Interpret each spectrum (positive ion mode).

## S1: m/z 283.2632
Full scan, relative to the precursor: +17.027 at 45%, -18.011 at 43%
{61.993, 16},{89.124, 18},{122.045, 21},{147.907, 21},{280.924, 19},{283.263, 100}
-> Tentative composition C18H35O2+. tR 4.3 min. Energy setting: 21.

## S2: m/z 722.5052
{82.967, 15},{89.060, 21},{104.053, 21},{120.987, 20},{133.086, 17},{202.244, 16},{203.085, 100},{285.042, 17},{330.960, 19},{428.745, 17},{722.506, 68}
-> No annotation. tR 4.0 min. Energy setting: 21.

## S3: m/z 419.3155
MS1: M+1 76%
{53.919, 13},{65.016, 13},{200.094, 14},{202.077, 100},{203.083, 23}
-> Unassigned. tR 4.0 min. Energy setting: 21.

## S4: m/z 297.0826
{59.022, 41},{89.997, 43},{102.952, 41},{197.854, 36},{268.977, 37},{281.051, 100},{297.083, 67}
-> Reads as siloxane background ion. This scan alone may not settle the call. tR 4.0 min. Energy setting: 21.

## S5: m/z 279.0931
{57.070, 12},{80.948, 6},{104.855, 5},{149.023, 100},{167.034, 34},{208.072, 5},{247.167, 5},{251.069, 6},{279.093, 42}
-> Tentative composition C18H16OP+. The call may need more than this one scan. Much of the strong signal is not assigned to this ion. The spectrum may be mixed. tR 4.1 min. Energy setting: 21.

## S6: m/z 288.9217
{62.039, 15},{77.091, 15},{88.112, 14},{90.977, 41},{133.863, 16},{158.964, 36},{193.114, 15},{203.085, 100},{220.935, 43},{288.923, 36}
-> Reads as inorganic or metal-containing ion. tR 4.1 min. Energy setting: 21.

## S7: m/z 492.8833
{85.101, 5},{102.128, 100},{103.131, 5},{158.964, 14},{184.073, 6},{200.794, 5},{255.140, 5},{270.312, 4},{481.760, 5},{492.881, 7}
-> No confident match or formula. The spectrum may be mixed. tR 4.0 min. Energy setting: 21.

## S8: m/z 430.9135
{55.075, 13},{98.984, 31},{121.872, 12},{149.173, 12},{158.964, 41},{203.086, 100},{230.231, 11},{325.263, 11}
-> Reads as inorganic or metal-containing ion. This scan alone may not settle the call. The spectrum may be mixed. tR 4.1 min. Energy setting: 21.

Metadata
Organism or sample type: Homo sapiens; human cytomegalovirus
MS platform: Thermo Orbitrap Exploris 240
Run details: strain: primary human foreskin fibroblasts (HFF); treatment: HCMV infection with phosphonoacetic acid; material: cultured primary fibroblast cells; method: positive mode, reversed phase C18; dose: 100 ug/mL; time: 72 hours post infection
Title: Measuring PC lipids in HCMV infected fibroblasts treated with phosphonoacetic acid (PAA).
